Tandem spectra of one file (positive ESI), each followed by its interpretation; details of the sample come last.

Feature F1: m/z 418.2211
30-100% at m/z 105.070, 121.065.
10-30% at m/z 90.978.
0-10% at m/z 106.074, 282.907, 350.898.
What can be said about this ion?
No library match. No formula scored well. Fragments with one fitting formula: 121.065 C8H9O+, 105.070 C8H9+. It comes off at 4.4 min.

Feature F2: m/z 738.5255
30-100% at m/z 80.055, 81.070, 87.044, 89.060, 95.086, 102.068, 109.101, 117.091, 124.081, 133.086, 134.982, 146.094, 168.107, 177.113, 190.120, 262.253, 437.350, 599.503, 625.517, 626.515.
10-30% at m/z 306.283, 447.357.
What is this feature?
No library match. No formula scored well. Fragments with one fitting formula: 133.086 C6H13O3+, 117.091 C6H13O2+, 109.101 C8H13+, 95.086 C7H11+, 89.060 C4H9O2+, 87.044 C4H7O2+, 81.070 C6H9+. Commonly read as 133.086 (polyethylene glycol unit), 89.060 (polyethylene glycol unit), though other structures fit. It comes off at 6.4 min.

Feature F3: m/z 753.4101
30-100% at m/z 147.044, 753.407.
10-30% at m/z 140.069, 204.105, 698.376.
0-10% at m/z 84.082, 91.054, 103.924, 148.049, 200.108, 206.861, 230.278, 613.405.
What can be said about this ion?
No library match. No formula scored well. Fragments with one fitting formula: 91.054 C7H7+, 84.082 C5H10N+. It comes off at 3.0 min.

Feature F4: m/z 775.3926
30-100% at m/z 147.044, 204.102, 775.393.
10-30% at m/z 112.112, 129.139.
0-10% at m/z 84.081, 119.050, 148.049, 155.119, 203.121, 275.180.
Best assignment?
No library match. No formula scored well. Fragments with one fitting formula: 129.139 C7H17N2+, 112.112 C7H14N+. It comes off at 2.6 min.

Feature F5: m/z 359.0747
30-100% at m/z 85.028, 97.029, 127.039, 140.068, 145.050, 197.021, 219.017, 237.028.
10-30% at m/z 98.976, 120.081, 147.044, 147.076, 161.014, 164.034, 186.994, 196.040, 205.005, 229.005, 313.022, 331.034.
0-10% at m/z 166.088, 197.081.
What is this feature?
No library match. No formula scored well. Mass differences fit C6H10O5 to 197.021. Fragments with one fitting formula: 147.076 C5H11N2O3+, 127.039 C6H7O3+, 120.081 C8H10N+, 97.029 C5H5O2+, 85.028 C4H5O2+. It comes off at 0.5 min.

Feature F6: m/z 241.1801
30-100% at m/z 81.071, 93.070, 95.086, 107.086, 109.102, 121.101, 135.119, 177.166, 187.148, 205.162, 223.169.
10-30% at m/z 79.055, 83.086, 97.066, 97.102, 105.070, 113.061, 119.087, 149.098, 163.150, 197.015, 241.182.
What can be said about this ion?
C14H25O3+; most likely C14H24O3 as [M+H]+. No structure assigned. This scan alone may not settle the call. Estimated probability 0.79. It comes off at 3.9 min.
Assigned peaks: 79.055: C6H7+; 81.071: C6H9+; 83.086: C6H11+; 93.070: C7H9+; 95.086: C7H11+; 97.066: C6H9O+; 97.102: C7H13+; 105.070: C8H9+; 107.086: C8H11+; 113.061: C6H9O2+; 121.101: C9H13+; 187.148: C14H19+ (loss of 3 H2O); 223.169: C14H23O2+ (loss of H2O); 241.182: C14H25O3+ (precursor)

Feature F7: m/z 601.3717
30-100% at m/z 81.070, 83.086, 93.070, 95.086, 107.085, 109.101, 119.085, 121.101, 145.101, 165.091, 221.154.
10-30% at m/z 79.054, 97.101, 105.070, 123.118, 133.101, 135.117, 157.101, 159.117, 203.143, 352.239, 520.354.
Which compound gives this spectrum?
C33H54NaO8+; most likely C33H54O8 as [M+Na]+. No structure assigned. Another ion of the same compound would help confirm this. Estimated probability 0.77. It comes off at 5.8 min.
Assigned peaks: 79.054: C6H7+; 81.070: C6H9+; 83.086: C6H11+; 93.070: C7H9+; 95.086: C7H11+; 97.101: C7H13+; 105.070: C8H9+; 107.085: C8H11+; 109.101: C8H13+; 119.085: C9H11+; 121.101: C9H13+; 133.101: C10H13+; 135.117: C10H15+; 145.101: C11H13+; 157.101: C12H13+; 159.117: C12H15+; 165.091: C10H13O2+; 203.143: C14H19O+; 221.154: C14H21O2+

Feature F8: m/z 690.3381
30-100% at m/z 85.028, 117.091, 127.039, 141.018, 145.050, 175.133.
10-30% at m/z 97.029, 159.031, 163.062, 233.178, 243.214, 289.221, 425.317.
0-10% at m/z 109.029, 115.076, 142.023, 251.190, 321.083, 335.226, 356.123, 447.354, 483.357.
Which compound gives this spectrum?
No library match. No formula scored well. Fragments with one fitting formula: 127.039 C6H7O3+, 117.091 C6H13O2+, 115.076 C6H11O2+, 85.028 C4H5O2+. It comes off at 3.3 min.

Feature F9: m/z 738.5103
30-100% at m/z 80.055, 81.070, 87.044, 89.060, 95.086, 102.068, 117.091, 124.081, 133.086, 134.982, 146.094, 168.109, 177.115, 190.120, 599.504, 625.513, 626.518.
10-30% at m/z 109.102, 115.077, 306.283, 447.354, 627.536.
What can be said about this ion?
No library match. No formula scored well. Fragments with one fitting formula: 133.086 C6H13O3+, 117.091 C6H13O2+, 95.086 C7H11+, 89.060 C4H9O2+, 87.044 C4H7O2+, 81.070 C6H9+. Commonly read as 133.086 (polyethylene glycol unit), 89.060 (polyethylene glycol unit), though other structures fit. It comes off at 6.5 min.

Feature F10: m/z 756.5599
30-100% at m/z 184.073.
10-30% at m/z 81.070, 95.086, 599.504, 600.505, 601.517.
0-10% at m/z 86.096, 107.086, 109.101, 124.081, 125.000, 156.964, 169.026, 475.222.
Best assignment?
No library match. No formula scored well. Fragments with one fitting formula: 109.101 C8H13+, 95.086 C7H11+, 86.096 C5H12N+, 81.070 C6H9+. It comes off at 6.8 min.

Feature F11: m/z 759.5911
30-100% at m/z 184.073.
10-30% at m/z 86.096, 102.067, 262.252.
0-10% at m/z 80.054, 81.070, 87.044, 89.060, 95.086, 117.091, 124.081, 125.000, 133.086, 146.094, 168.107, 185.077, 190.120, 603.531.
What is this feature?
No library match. No formula scored well. Fragments with one fitting formula: 133.086 C6H13O3+, 117.091 C6H13O2+, 95.086 C7H11+, 89.060 C4H9O2+, 87.044 C4H7O2+, 86.096 C5H12N+, 81.070 C6H9+. It comes off at 6.4 min.

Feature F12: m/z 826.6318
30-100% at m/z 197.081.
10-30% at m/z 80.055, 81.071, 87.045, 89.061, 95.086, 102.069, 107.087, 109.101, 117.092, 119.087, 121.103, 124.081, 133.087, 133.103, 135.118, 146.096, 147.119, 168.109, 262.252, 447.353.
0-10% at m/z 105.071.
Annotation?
Ion formula probably C47H89NO8P+. Class: Glycerophospholipids. Estimated probability 0.78. It comes off at 6.8 min.
Assigned peaks: 81.071: C6H9+; 87.045: C4H7O2+; 95.086: C7H11+; 105.071: C8H9+; 109.101: C8H13+; 197.081: C10H13O4+; 262.252: C18H32N+

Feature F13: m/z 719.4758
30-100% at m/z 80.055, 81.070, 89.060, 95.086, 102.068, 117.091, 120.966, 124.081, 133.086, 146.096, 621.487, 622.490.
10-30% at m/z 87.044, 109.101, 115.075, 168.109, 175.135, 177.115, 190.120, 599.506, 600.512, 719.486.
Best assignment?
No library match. No formula scored well. Fragments with one fitting formula: 146.096 C10H12N+, 133.086 C6H13O3+, 117.091 C6H13O2+, 115.075 C6H11O2+, 109.101 C8H13+, 95.086 C7H11+, 89.060 C4H9O2+, 87.044 C4H7O2+, 81.070 C6H9+. Commonly read as 133.086 (polyethylene glycol unit), 89.060 (polyethylene glycol unit), though other structures fit. It comes off at 6.7 min.

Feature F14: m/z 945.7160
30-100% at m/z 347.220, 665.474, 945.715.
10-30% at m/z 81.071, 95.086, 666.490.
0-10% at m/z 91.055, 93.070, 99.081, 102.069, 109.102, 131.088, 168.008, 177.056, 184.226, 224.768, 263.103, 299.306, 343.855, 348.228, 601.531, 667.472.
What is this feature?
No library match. No formula scored well. Fragments with one fitting formula: 99.081 C6H11O+, 95.086 C7H11+, 93.070 C7H9+, 91.055 C7H7+. It comes off at 6.7 min.

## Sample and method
Organism or sample type: Zea mays with Bacillus subtilis
Instrument: Q-Exactive
Preparation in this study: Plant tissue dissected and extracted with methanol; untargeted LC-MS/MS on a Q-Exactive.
Material: corn plant tissue
Treatment: Bacillus subtilis inoculation
Extract: methanol
Dataset: Corn-Bacillus Interaction V
Keywords: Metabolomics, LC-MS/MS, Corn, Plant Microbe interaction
